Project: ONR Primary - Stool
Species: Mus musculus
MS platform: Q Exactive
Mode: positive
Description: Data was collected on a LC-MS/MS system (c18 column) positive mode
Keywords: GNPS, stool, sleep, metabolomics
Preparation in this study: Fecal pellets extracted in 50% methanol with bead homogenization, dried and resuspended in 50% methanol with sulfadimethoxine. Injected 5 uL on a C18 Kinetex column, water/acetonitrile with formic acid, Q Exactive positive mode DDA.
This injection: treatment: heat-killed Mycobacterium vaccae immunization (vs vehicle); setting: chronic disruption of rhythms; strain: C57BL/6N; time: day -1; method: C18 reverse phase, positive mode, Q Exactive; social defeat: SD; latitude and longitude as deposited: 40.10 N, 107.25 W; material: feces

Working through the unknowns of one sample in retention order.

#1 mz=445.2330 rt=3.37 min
{60.942:55; 70.065:70 <C4H8N+>; 72.081:383 <C4H10N+>; 86.096:102 <C5H12N+>; 137.060:385 <C8H9O2+>; 179.070:106 <C10H11O3+>; 250.143:999 <C14H20NO3+ (loss of C10H13NO3)>; 267.170:665 <C14H23N2O3+ (loss of C10H10O3)>; 301.154:256 <C17H21N2O3+ (loss of C7H12O3)>; 416.295:73; 417.441:70; 445.237:139 <precursor>}
What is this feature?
[M+H]+ of C24H32N2O6; best candidate, uncertain: JBIR-94, COc1cc(CCC(=O)NCCCCNC(=O)CCc2ccc(O)c(OC)c2)ccc1O. Likely class: Phenols. (p = 0.67).
Chance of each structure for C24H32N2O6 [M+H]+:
JBIR-94, COc1cc(CCC(=O)NCCCCNC(=O)CCc2ccc(O)c(OC)c2)ccc1O: 0.67
other: 0.33

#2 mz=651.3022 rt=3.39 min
{140.071:330 <C7H10NO2+>; 164.071:72 <C9H10NO2+>; 166.086:652 <C9H12NO2+>; 174.055:92 <C10H8NO2+>; 176.071:77 <C10H10NO2+>; 204.066:76 <C11H10NO3+>; 271.143:74 <C16H19N2O2+>; 297.123:191 <C17H17N2O3+>; 309.124:183 <C18H17N2O3+>; 313.117:150 <C17H17N2O4+>; 337.118:999 <C19H17N2O4+>; 338.127:293 <C19H18N2O4+•>; 339.134:438 <C19H19N2O4+>; 369.144:76 <C20H21N2O5+>; 371.160:210 <C20H23N2O5+>; 385.140:159 <C20H21N2O6+>; 478.196:226 <C26H28N3O6+ (loss of C8H15NO3)>; 619.279:66 <C33H39N4O8+ (loss of CH4O)>}
Annotation?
Ion C34H43N4O9+, likely [M+H]+ of C34H42N4O9; structure open. (p = 0.87)

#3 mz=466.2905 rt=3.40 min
{69.070:21; 95.060:51 <C5H7N2+>; 110.071:931 <C5H8N3+>; 156.077:999 <C6H10N3O2+>; 157.080:20; 466.292:394 <precursor>}
What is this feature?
Ion formula probably C24H40N3O6+. Likely class: Carboxylic acids and derivatives. (p = 0.79)

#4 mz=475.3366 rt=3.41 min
{72.081:58 <C4H10N+>; 82.065:56 <C5H8N+>; 84.081:999 <C5H10N+>; 128.071:329 <C6H10NO2+>; 128.107:53 <C7H14NO+>; 130.086:490 <C6H12NO2+>; 139.112:54 <C9H15O+>; 147.113:183 <C6H15N2O2+>; 173.117:86 <C9H17O3+>; 189.123:334 <C8H17N2O3+>; 211.133:82 <C12H19O3+>; 271.202:480 <C14H27N2O3+>; 275.201:157; 293.211:860; 294.217:73; 311.221:474 <C18H31O4+ (loss of C6H16N2O3)>; 333.219:54; 343.224:362 <C17H31N2O5+ (loss of C7H16O2)>}
Identity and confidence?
Ion formula probably C24H47N2O7+. (p = 0.59)

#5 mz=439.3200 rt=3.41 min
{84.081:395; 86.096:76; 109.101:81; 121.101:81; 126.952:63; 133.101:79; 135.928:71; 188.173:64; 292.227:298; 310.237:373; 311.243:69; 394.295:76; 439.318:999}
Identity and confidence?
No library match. No formula scored well. Fragments with one fitting formula: 133.101 C10H13+, 121.101 C9H13+, 109.101 C8H13+, 86.096 C5H12N+, 84.081 C5H10N+. Often a marker: 86.096 (leucine or isoleucine immonium), 84.081 (lysine or pipecolate immonium); isomers are possible.

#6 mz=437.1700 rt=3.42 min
{55.055:30; 56.020:27; 70.065:40 <C4H8N+>; 72.081:895 <C4H10N+>; 84.081:56 <C5H10N+>; 91.913:40; 95.888:28; 208.189:34; 348.088:40; 349.072:171 <C20H13O6+ (loss of C4H12N2)>; 366.098:45 <C20H16NO6+ (loss of C4H9N)>; 378.097:999 <C21H16NO6+ (loss of C3H9N)>; 379.101:114; 420.144:878 <C24H22NO6+ (loss of NH3)>; 421.146:120; 437.163:430}
What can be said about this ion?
Ion formula probably C24H25N2O6+. (p = 0.82)

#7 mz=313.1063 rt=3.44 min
{81.070:30; 93.070:28; 107.049:75 <C7H7O+>; 121.101:29; 207.081:29; 211.075:29; 221.096:159 <C16H13O+ (loss of C2H4O4)>; 225.091:217 <C15H13O2+ (loss of C3H4O3)>; 249.091:367 <C17H13O2+ (loss of CH2O2 + H2O)>; 253.086:370 <C16H13O3+ (loss of C2H4O2)>; 254.091:28; 267.101:671 <C17H15O3+ (loss of CH2O2)>; 267.172:24; 268.106:29; 277.085:105 <C18H13O3+ (loss of 2 H2O)>; 295.096:999 <C18H15O4+ (loss of H2O)>; 296.099:86; 313.102:342}
What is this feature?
Ion C18H17O5+, likely [M+H]+ of C18H16O5; structure open. (p = 0.89)

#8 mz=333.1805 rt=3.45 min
{83.049:45 <C5H7O+>; 91.054:51 <C7H7+>; 93.070:46 <C7H9+>; 107.085:57 <C8H11+>; 109.065:47 <C7H9O+>; 121.101:42 <C9H13+>; 124.076:40 <C7H10NO+>; 145.100:56; 150.091:53 <C9H12NO+ (loss of C9H13NO3)>; 164.107:223 <C10H14NO+ (loss of C8H11NO3)>; 171.117:47 <C13H15+ (loss of C5H10N2O4)>; 180.102:326 <C10H14NO2+ (loss of C8H11NO2)>; 194.081:207 <C10H12NO3+ (loss of C8H13NO)>; 209.105:999 <C11H15NO3+•>; 210.112:395 <C11H16NO3+ (loss of C7H9NO)>; 269.189:56; 287.202:63; 315.196:69}
Best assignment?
Ion formula probably C18H25N2O4+. (p = 0.52)

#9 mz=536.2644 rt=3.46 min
{86.096:32; 107.999:28; 109.862:28; 120.081:28; 148.004:739; 205.221:30; 393.238:120; 411.250:999 <C24H36NaO4+ (loss of C2H7NO3S)>; 412.256:64; 447.853:35; 500.248:41; 518.254:51 <C26H41NNaO6S+ (loss of H2O)>; 536.265:157 <precursor>}
What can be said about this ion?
Likely CC(CCC(=O)NCCS(=O)(=O)O)C1CCC2C3C(O)CC4CC(=O)CCC4(C)C3CC(O)C12C or a close isomer (C26H43NO7S, [M+Na]+). Likely class: Steroids and steroid derivatives. (p = 0.79).
Chance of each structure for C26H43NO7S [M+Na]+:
CC(CCC(=O)NCCS(=O)(=O)O)C1CCC2C3C(O)CC4CC(=O)CCC4(C)C3CC(O)C12C: 0.29
other: 0.71

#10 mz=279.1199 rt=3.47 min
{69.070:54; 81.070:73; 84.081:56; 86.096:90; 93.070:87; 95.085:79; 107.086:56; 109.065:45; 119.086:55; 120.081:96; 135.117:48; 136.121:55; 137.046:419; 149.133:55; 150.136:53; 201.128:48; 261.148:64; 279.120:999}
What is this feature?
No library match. Candidate ion formulas, none certain: C11H15N6O3+, score 0.21. Fragments with one fitting formula: 149.133 C11H17+, 137.046 C5H5N4O+, 135.117 C10H15+, 120.081 C8H10N+, 119.086 C9H11+, 109.065 C7H9O+, 107.086 C8H11+, 95.085 C7H11+, 93.070 C7H9+, 86.096 C5H12N+, 84.081 C5H10N+, 81.070 C6H9+, 69.070 C5H9+. Often a marker: 120.081 (phenylalanine immonium), 86.096 (leucine or isoleucine immonium); isomers are possible.

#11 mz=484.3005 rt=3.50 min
{91.915:28; 95.060:50 <C5H7N2+>; 110.071:558 <C5H8N3+>; 112.086:39 <C5H10N3+>; 156.077:295 <C6H10N3O2+>; 245.810:32; 293.213:47; 420.282:38; 438.295:138 <C23H40N3O5+ (loss of CH2O2)>; 484.302:999 <precursor>}
Identity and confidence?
Ion C24H42N3O7+, likely [M+H]+ of C24H41N3O7; structure open. Likely class: Carboxylic acids and derivatives. (p = 0.82).
Chance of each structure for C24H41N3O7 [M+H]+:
CC(CCCCCCCCCC(=O)NC(Cc1cnc[nH]1)C(=O)O)OC1OC(C)C(O)CC1O (in silico): 0.11
other: 0.89

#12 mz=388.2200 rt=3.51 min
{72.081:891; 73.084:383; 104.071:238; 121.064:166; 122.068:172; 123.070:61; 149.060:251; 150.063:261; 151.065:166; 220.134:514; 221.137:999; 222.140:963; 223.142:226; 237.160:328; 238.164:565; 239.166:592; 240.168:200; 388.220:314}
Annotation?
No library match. No formula scored well. Fragments with one fitting formula: 104.071 C4H10NO2+, 72.081 C4H10N+.

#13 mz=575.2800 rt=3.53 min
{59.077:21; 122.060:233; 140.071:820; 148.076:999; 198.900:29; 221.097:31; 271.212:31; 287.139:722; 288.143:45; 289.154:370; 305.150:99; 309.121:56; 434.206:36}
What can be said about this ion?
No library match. Candidate ion formulas, none certain: C26H43N2O12+, score 0.47. Fragments with one fitting formula: 140.071 C7H10NO2+, 122.060 C7H8NO+.

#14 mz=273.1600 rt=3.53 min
{81.070:136 <C6H9+ (loss of C10H12N2O2)>; 91.054:98 <C7H7+ (loss of C9H14N2O2)>; 105.070:107 <C8H9+ (loss of C8H12N2O2)>; 117.070:124 <C9H9+ (loss of C7H12N2O2)>; 129.070:119 <C10H9+ (loss of C6H12N2O2)>; 131.086:212 <C10H11+ (loss of C6H10N2O2)>; 143.085:116 <C11H11+ (loss of C5H10N2O2)>; 145.101:285 <C11H13+ (loss of C5H8N2O2)>; 147.080:138 <C10H11O+ (loss of C6H10N2O)>; 148.076:999 <C9H10NO+ (loss of C7H11NO)>; 150.091:123 <C9H12NO+ (loss of C7H9NO)>; 157.101:116 <C12H13+ (loss of C4H8N2O2)>; 159.117:151 <C12H15+ (loss of C4H6N2O2)>; 161.096:134 <C11H13O+ (loss of C5H8N2O)>; 171.117:98 <C13H15+ (loss of C3H6N2O2)>; 175.112:101 <C12H15O+ (loss of C4H6N2O)>; 255.174:147; 273.158:109 <precursor>}
Best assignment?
Ion formula probably C16H21N2O2+. This scan alone may not settle the call. (p = 0.79)

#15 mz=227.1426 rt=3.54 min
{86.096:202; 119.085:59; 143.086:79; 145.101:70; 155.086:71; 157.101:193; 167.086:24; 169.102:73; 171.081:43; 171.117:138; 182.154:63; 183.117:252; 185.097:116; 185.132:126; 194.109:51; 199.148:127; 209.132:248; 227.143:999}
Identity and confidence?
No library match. No formula scored well. Precursor loses H2O to 209.132, CO to 199.148, C2H2O to 185.132, C3H6 to 185.097. Fragments with one fitting formula: 171.117 C13H15+, 169.102 C13H13+, 157.101 C12H13+, 155.086 C12H11+, 145.101 C11H13+, 143.086 C11H11+, 119.085 C9H11+.

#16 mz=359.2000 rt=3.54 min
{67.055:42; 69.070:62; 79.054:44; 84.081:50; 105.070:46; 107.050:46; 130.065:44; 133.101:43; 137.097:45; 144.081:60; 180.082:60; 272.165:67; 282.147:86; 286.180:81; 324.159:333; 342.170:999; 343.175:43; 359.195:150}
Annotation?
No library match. No formula scored well. Fragments with one fitting formula: 144.081 C10H10N+, 84.081 C5H10N+, 69.070 C5H9+.

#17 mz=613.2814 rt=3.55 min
{69.073:53; 95.086:56 <C7H11+>; 126.022:442 <C2H8NO3S+>; 135.117:60 <C10H15+>; 145.101:90 <C11H13+>; 159.117:118 <C12H15+>; 164.005:55; 165.817:61; 208.064:112 <C7H14NO4S+>; 209.132:100; 227.144:95; 241.198:82 <C15H29S+>; 319.242:300; 337.253:606; 462.267:999; 480.279:235 <C22H42NO10+ (loss of C4H7NS2)>; 498.283:94}
What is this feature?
Composition C26H49N2O10S2+; not identified further. Likely class: Steroids and steroid derivatives. (p = 0.99)

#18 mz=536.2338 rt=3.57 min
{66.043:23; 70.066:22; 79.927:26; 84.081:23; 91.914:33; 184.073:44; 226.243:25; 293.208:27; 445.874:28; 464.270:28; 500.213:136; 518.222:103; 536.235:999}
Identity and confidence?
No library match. Candidate ion formulas, none certain: C31H35N3NaO2S+, score 0.11. Precursor loses H2O to 518.222, 2 H2O to 500.213. Fragments with one fitting formula: 84.081 C5H10N+, 70.066 C4H8N+. Often a marker: 84.081 (lysine or pipecolate immonium), 70.066 (proline immonium); isomers are possible.

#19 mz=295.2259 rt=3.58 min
{67.055:234 <C5H7+>; 79.054:138 <C6H7+>; 81.070:245 <C6H9+>; 93.070:244 <C7H9+>; 95.086:255 <C7H11+>; 107.049:284 <C7H7O+ (loss of C11H24O2)>; 107.085:240 <C8H11+ (loss of C10H20O3)>; 109.101:166 <C8H13+ (loss of C10H18O3)>; 121.101:349 <C9H13+ (loss of C9H18O3)>; 135.117:253 <C10H15+ (loss of C8H16O3)>; 147.116:135 <C11H15+ (loss of C7H16O3)>; 221.097:162; 231.081:250; 249.091:452; 259.074:188; 259.204:130; 277.086:999; 277.217:331 <C18H29O2+ (loss of H2O)>}
What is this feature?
Ion formula probably C18H31O3+. (p = 0.87)

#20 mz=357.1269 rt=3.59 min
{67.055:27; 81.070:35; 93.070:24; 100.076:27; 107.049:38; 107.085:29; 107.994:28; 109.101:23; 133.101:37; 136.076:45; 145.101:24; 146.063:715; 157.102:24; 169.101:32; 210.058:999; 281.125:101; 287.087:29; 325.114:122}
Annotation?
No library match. Candidate ion formulas, none certain: C19H21N2O3S+, score 0.34.

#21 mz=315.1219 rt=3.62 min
{105.070:75 <C8H9+>; 107.049:208 <C7H7O+>; 108.045:37; 123.044:108 <C7H7O2+ (loss of C11H12O3)>; 133.065:999 <C9H9O+ (loss of C9H10O4)>; 145.065:65 <C10H9O+ (loss of C8H10O4)>; 149.060:165 <C9H9O2+ (loss of C9H10O3)>; 156.077:36; 157.081:35; 165.055:104 <C9H9O3+ (loss of C9H10O2)>; 251.179:38; 269.189:34; 278.089:36; 279.101:123 <C18H15O3+ (loss of 2 H2O)>; 296.099:117; 297.112:200 <C18H17O4+ (loss of H2O)>; 297.185:63; 315.122:76 <precursor>}
Identity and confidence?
Tentatively 6-Hydroxyenterolactone, O=C1OCC(Cc2cccc(O)c2)C1Cc1cc(O)ccc1O or a related isomer (C18H18O5, [M+H]+). Likely class: Furanoid lignans. (p = 0.52).
Chance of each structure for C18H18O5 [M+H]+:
5-Hydroxyenterolactone, O=C1OCC(Cc2cccc(O)c2)C1Cc1cc(O)cc(O)c1: 0.26
4'-Hydroxyenterolactone, O=C1OCC(Cc2ccc(O)c(O)c2)C1Cc1cccc(O)c1: 0.10
4-Hydroxyenterolactone, O=C1OCC(Cc2cccc(O)c2)C1Cc1ccc(O)c(O)c1: 0.08
6'-Hydroxyenterolactone, O=C1OCC(Cc2cc(O)ccc2O)C1Cc1cccc(O)c1: 0.04
6-Hydroxyenterolactone, O=C1OCC(Cc2cccc(O)c2)C1Cc1cc(O)ccc1O: 0.04
other: 0.48

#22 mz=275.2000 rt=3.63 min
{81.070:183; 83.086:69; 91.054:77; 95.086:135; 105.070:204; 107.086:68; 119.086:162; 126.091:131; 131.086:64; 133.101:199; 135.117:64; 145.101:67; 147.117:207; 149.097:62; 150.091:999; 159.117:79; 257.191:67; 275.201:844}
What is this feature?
Composition C18H27O2+; not identified further.

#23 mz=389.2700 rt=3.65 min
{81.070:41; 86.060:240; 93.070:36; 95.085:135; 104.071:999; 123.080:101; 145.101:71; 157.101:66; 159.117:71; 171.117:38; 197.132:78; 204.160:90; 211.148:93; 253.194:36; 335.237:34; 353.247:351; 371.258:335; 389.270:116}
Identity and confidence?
Ion formula probably C24H37O4+. This scan alone may not settle the call. Some main peaks are unassigned, so the spectrum may be mixed.

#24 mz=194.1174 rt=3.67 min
{58.066:164 <C3H8N+ (loss of C8H8O2)>; 107.049:41 <C7H7O+ (loss of C4H9NO)>; 133.101:20; 135.044:618 <C8H7O2+ (loss of C3H9N)>; 147.117:21; 194.118:999 <precursor>}
Best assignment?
[M]+ of C11H16NO2; best candidate, uncertain: (4-carboxyphenyl)methyl-trimethylazanium, C[N+](C)(C)Cc1ccc(C(=O)O)cc1. (p = 0.57).
Chance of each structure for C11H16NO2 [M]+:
(4-carboxyphenyl)methyl-trimethylazanium, C[N+](C)(C)Cc1ccc(C(=O)O)cc1: 0.57
(3-carboxyphenyl)methyl-trimethylazanium, C[N+](C)(C)Cc1cccc(C(=O)O)c1: 0.06
other: 0.37

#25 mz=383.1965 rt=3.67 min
{72.081:143 <C4H10N+>; 84.081:29; 91.912:25; 115.086:24; 119.049:95 <C8H7O+>; 147.044:999 <C9H7O2+>; 148.047:22; 149.059:21; 218.118:164 <C13H16NO2+ (loss of C9H11NO2)>; 219.149:24; 220.134:139 <C13H18NO2+ (loss of C9H9NO2)>; 235.144:120 <C13H19N2O2+ (loss of C9H8O2)>; 237.160:132 <C13H21N2O2+ (loss of C9H6O2)>; 247.087:56; 291.076:90; 301.154:315 <C17H21N2O3+ (loss of C5H6O)>}
Identity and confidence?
Ion C22H27N2O4+, likely [M+H]+ of C22H26N2O4; structure open. Likely class: Cinnamic acids and derivatives. (p = 0.86).
Chance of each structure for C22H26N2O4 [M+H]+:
O=C(C=Cc1ccc(O)cc1)NCCCCNC(=O)CCc1ccc(O)cc1 (in silico): 0.16
other: 0.84
